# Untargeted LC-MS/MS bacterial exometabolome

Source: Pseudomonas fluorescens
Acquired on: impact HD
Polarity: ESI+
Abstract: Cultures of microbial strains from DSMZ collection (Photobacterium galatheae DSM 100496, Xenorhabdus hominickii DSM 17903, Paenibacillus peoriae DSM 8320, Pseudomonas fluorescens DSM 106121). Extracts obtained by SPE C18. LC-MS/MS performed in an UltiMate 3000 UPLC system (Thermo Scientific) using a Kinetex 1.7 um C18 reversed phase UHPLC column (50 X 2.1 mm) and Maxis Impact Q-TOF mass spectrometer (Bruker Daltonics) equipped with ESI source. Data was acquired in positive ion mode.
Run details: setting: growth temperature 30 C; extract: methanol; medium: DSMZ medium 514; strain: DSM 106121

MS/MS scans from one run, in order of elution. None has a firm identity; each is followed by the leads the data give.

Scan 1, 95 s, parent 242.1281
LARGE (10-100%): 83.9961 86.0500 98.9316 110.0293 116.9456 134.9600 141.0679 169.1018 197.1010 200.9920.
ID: Small ions: 169.1018 C13H13+. No formula scored well. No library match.

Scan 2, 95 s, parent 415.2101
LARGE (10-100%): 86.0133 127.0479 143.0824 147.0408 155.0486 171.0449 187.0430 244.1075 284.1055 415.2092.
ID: No formula scored well. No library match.

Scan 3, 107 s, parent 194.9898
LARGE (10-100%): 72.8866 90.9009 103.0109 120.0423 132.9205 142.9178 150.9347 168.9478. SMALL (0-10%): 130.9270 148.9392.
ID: Likely inorganic or metal-containing ion. (p = 0.80)

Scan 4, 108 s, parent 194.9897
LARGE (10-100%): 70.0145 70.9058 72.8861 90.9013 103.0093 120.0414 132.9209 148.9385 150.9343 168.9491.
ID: Likely inorganic or metal-containing ion. (p = 0.80)

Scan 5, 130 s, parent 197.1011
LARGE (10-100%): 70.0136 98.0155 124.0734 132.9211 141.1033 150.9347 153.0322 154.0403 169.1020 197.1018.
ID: No formula scored well. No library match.

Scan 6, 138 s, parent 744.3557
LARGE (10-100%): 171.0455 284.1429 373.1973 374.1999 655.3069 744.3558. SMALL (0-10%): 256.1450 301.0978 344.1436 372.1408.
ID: No formula scored well. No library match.

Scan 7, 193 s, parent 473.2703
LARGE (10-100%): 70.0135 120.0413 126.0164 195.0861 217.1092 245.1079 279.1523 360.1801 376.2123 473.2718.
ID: No formula scored well. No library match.

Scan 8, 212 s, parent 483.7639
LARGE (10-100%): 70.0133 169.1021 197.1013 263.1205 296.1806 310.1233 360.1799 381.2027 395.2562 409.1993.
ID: Small ions: 169.1021 C13H13+. No formula scored well. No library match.

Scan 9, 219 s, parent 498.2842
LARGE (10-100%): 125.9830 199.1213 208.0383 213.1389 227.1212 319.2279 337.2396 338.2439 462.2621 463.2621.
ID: Precursor loses 2 H2O to 462.2621. No formula scored well. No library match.

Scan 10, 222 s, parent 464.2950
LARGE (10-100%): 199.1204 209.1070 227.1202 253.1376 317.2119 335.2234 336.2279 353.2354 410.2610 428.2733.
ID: Precursor loses 2 H2O to 428.2733, 3 H2O to 410.2610. Tentative formulas, best first: C25H42N3O3S+ (97% of fragment height). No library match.

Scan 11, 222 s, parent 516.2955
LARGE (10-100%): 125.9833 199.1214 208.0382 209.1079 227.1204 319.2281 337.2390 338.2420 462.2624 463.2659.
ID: Precursor loses 3 H2O to 462.2624. No formula scored well. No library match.

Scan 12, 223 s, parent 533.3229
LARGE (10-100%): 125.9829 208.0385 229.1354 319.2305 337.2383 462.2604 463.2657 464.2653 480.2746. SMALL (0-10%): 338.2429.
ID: Tentative formulas, best first: C29H45N2O7+ (87% of fragment height). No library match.

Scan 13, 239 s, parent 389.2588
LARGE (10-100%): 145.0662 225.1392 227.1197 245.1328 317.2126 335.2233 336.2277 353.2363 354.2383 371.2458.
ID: Precursor loses H2O to 371.2458, 2 H2O to 353.2363. No formula scored well. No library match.

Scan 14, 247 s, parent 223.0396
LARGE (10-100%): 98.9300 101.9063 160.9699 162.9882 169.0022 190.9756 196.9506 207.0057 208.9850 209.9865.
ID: Likely inorganic or metal-containing ion. (p = 0.80)

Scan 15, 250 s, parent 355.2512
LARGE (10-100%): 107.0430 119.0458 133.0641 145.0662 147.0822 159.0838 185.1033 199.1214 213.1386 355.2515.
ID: No formula scored well. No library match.

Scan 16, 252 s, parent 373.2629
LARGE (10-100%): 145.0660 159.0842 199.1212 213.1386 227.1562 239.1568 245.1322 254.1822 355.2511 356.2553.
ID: Precursor loses H2O to 355.2511. No formula scored well. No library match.

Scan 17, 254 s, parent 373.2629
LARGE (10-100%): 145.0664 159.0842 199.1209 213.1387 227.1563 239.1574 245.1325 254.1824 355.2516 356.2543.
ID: Precursor loses H2O to 355.2516. No formula scored well. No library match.

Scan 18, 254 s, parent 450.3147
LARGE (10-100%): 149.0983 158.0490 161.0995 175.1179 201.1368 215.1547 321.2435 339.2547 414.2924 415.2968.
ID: Precursor loses 2 H2O to 414.2924. No formula scored well. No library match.

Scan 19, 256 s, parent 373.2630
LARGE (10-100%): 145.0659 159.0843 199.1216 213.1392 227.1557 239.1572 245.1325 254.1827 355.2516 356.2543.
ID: Precursor loses H2O to 355.2516. No formula scored well. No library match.

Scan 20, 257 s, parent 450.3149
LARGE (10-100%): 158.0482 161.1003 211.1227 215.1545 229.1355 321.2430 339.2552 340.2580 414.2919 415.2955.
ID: Precursor loses 2 H2O to 414.2919. No formula scored well. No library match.

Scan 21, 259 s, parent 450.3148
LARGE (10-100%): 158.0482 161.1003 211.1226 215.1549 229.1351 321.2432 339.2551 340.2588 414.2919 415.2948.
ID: Precursor loses 2 H2O to 414.2919. No formula scored well. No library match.

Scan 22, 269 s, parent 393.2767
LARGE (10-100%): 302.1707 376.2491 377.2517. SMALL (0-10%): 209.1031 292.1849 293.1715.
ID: Precursor loses NH3 to 376.2491. Tentative formulas, best first: C22H37N2O4+ (50% of fragment height). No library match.

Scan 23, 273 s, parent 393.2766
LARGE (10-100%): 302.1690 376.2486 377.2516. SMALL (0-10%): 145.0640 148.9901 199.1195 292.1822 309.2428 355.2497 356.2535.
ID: Precursor loses NH3 to 376.2486. Tentative formulas, best first: C22H37N2O4+ (65% of fragment height); C19H41N2O4S+ (69% of fragment height). The first would be C22H36N2O4 as [M+H]+. Assuming C22H37N2O4+: main product ions: 376.2486 C22H34NO4+, 309.2428 C19H33O3+, 145.0640 C10H9O+. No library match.

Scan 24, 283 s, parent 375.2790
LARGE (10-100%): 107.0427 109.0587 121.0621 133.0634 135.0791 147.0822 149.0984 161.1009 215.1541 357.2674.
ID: Precursor loses H2O to 357.2674. No formula scored well. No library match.

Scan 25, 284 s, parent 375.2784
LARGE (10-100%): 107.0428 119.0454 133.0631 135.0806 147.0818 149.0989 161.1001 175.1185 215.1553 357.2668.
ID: Precursor loses H2O to 357.2668. Tentative formulas, best first: C18H39N4O2S+ (68% of fragment height). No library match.

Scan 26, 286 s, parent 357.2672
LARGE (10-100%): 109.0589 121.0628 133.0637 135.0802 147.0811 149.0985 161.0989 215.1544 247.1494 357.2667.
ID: No formula scored well. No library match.

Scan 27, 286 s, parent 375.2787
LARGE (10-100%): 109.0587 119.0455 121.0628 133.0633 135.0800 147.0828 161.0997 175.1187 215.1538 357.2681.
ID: Precursor loses H2O to 357.2681. No formula scored well. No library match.

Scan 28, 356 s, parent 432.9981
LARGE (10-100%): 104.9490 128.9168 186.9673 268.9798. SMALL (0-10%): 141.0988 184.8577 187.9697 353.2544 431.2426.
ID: Likely inorganic or metal-containing ion. (p = 0.80)

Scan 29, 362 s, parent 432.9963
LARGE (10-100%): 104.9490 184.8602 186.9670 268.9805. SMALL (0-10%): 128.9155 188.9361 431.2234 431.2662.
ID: Likely inorganic or metal-containing ion. (p = 0.80)

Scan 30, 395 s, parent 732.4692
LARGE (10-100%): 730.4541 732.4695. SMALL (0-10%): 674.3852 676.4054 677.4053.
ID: Precursor loses C4H8 to 676.4054. Tentative formulas, best first: C39H67NNaO10+ (94% of fragment height). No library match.

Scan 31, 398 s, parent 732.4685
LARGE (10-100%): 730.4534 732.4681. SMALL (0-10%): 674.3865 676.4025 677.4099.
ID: Tentative formulas, best first: C39H67NNaO10+ (96% of fragment height). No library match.

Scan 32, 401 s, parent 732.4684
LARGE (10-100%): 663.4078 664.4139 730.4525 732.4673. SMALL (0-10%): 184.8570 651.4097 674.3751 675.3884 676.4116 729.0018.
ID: Tentative formulas, best first: C39H67NNaO10+ (62% of fragment height). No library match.

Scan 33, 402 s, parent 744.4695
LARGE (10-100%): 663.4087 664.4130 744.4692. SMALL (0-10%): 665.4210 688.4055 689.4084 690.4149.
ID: Precursor loses C4H8 to 688.4055. Tentative formulas, best first: C42H66NO10+ (86% of fragment height). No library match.

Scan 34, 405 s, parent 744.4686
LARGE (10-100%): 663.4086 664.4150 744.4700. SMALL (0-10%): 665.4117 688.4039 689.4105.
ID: Tentative formulas, best first: C40H67NNaO10+ (76% of fragment height). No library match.
